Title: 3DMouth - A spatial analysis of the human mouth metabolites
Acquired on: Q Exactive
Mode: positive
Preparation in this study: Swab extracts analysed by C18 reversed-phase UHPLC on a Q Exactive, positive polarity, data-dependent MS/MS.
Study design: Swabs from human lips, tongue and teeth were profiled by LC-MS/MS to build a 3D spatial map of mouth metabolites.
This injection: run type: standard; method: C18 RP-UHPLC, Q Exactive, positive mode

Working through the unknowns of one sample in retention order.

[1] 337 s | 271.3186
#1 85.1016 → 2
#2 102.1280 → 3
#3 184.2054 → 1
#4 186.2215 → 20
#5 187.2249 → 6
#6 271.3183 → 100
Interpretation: Ion formula probably C18H40N+. The selected precursor is its M+1 isotope peak. Estimated probability 0.75.

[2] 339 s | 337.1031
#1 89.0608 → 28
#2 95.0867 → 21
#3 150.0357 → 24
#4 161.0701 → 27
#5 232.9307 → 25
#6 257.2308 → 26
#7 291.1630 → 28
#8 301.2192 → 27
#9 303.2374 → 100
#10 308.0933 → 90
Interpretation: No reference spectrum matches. No confident formula. Precursor loses C6H8O6 to 161.0701. By mass alone: 95.0867 C7H11+, 89.0608 C4H9O2+.

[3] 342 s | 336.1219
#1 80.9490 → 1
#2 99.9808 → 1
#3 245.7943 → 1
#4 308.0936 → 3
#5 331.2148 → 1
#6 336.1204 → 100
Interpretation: Ion formula probably C18H19NNaO4+. This scan alone may not settle the call.

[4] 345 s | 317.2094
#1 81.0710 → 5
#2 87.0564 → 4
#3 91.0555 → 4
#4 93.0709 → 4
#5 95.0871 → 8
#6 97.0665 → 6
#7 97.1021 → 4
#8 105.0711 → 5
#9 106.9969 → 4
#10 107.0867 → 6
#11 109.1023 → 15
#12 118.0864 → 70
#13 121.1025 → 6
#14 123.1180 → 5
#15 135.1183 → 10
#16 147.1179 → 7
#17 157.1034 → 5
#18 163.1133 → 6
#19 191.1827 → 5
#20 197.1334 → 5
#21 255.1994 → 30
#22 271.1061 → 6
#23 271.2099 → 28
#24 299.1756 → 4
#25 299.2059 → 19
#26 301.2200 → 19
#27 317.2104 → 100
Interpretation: Ion formula C20H29O3+; adduct and structure open. This scan alone may not settle the call. Some main peaks are unassigned, so the spectrum may be mixed.

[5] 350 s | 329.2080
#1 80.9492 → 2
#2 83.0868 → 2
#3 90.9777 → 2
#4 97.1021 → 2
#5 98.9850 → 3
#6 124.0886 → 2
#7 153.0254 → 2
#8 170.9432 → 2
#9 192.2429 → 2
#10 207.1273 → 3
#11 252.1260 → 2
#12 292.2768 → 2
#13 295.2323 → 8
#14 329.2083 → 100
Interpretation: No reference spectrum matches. No confident formula. By mass alone: 97.1021 C7H13+, 83.0868 C6H11+.

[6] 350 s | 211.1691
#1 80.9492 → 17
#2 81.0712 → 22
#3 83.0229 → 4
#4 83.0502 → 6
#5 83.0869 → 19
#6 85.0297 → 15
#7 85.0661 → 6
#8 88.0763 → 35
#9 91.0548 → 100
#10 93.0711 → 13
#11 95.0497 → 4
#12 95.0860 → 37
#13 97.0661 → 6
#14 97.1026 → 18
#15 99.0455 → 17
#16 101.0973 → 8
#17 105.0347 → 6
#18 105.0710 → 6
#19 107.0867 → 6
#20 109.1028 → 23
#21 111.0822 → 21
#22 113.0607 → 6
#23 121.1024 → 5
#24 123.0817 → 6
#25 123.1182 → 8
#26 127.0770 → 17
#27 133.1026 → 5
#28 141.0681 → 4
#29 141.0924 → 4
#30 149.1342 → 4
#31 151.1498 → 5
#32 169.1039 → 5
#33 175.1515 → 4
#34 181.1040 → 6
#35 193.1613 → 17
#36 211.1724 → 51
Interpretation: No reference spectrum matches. No confident formula. By mass alone: 127.0770 C7H11O2+, 111.0822 C7H11O+, 109.1028 C8H13+, 99.0455 C5H7O2+, 97.1026 C7H13+, 95.0860 C7H11+, 83.0869 C6H11+, 81.0712 C6H9+.

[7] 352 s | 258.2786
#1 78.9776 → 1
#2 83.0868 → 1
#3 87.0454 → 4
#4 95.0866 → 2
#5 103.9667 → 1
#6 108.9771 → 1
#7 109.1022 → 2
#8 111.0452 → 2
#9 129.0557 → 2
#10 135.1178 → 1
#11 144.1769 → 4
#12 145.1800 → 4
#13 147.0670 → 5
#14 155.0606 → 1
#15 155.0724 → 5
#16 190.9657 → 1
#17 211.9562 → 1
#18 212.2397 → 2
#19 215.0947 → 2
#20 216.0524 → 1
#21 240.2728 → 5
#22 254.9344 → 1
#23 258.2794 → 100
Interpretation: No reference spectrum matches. No confident formula.

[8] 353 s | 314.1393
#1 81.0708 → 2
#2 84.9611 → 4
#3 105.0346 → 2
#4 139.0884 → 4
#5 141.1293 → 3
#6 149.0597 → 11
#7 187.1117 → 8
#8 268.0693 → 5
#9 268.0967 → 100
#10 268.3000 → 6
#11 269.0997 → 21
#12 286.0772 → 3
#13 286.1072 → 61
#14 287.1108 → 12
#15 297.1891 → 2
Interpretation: Likely Coumarin 314, CCOC(=O)c1cc2cc3c4c(c2oc1=O)CCCN4CCC3 (C18H19NO4, [M+H]+). Estimated probability 0.72.
Chance of each structure for C18H19NO4 [M+H]+: 72% Coumarin 314, CCOC(=O)c1cc2cc3c4c(c2oc1=O)CCCN4CCC3; 28% something else

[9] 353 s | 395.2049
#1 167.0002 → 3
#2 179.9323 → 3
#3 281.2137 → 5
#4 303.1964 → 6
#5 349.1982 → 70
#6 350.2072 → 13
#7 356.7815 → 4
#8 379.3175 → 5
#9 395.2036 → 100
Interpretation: Ion formula probably C19H32NaO7+. Estimated probability 0.54.

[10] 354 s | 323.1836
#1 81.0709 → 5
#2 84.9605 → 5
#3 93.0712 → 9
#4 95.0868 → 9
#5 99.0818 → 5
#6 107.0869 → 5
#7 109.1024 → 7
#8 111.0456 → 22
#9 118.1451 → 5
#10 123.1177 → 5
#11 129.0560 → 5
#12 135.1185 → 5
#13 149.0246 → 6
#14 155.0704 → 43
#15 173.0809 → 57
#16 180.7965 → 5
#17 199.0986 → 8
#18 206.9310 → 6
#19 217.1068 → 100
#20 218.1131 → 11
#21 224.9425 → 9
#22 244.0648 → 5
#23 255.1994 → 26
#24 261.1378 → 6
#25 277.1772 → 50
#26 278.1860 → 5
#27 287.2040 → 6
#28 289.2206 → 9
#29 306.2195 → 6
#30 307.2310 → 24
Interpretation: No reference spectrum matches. Candidate ion formulas, none certain: C13H27N2O7+, score 0.11. Precursor loses CH2O2 to 277.1772. By mass alone: 123.1177 C9H15+, 111.0456 C6H7O2+, 109.1024 C8H13+, 107.0869 C8H11+, 95.0868 C7H11+, 93.0712 C7H9+, 81.0709 C6H9+.

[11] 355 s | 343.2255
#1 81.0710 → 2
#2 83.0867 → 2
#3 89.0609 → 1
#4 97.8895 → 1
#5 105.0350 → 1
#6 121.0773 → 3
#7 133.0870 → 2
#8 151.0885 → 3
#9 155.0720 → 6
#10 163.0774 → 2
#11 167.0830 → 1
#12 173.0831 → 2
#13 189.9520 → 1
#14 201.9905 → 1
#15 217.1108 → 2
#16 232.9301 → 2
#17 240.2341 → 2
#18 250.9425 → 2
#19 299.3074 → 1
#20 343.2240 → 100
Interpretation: Ion formula probably C20H32NaO3+. This scan alone may not settle the call.

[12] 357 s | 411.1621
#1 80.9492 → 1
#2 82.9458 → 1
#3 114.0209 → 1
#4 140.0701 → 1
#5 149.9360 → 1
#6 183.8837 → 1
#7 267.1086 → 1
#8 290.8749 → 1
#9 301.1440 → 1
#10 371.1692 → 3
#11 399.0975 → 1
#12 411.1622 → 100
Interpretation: Ion formula C18H28NaO9+; adduct and structure open. Another ion of the same compound would help confirm this.

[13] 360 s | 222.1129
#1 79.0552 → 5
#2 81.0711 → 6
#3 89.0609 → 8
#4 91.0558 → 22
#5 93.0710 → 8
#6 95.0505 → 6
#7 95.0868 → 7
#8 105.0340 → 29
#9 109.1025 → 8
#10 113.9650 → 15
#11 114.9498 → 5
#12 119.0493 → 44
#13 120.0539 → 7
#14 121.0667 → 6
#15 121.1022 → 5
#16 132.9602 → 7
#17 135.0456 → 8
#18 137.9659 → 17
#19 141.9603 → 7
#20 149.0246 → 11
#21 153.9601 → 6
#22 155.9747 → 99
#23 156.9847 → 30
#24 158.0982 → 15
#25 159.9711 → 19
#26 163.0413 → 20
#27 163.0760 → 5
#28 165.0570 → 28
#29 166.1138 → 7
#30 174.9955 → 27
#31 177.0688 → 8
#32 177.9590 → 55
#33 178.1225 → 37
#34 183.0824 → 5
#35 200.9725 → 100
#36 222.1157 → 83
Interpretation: Ion formula probably C12H16NO3+. This scan alone may not settle the call.

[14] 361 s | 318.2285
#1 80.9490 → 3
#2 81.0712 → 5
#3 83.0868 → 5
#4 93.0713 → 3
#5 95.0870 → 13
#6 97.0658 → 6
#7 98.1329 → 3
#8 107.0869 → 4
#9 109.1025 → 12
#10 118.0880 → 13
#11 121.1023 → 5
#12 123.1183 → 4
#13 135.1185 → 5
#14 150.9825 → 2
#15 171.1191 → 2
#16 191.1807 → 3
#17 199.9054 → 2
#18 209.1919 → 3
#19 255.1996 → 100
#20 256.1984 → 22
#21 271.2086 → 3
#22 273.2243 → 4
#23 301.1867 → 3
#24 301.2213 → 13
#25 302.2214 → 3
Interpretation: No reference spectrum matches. No confident formula. By mass alone: 118.0880 C5H12NO2+, 109.1025 C8H13+, 95.0870 C7H11+, 81.0712 C6H9+.

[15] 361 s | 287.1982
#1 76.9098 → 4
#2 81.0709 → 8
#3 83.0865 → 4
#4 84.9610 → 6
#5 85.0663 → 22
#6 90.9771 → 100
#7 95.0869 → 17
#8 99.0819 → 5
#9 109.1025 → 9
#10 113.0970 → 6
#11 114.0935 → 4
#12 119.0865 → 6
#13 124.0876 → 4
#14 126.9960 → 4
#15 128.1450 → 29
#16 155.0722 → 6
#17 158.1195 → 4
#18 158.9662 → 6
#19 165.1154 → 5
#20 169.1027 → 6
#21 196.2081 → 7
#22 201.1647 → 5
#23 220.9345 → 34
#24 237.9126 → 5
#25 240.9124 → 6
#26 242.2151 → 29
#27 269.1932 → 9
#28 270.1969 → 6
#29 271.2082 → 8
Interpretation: Ion formula C19H27O2+; adduct and structure open. This scan alone may not settle the call. Some main peaks are unassigned, so the spectrum may be mixed.

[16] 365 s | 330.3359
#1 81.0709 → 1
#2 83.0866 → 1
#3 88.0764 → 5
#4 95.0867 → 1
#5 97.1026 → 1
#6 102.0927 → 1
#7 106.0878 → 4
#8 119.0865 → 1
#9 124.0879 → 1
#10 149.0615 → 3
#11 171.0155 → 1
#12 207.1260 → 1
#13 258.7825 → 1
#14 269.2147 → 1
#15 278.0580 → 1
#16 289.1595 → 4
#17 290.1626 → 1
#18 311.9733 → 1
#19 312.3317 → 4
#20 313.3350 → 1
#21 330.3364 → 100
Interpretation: Ion formula C20H44NO2+; adduct and structure open.
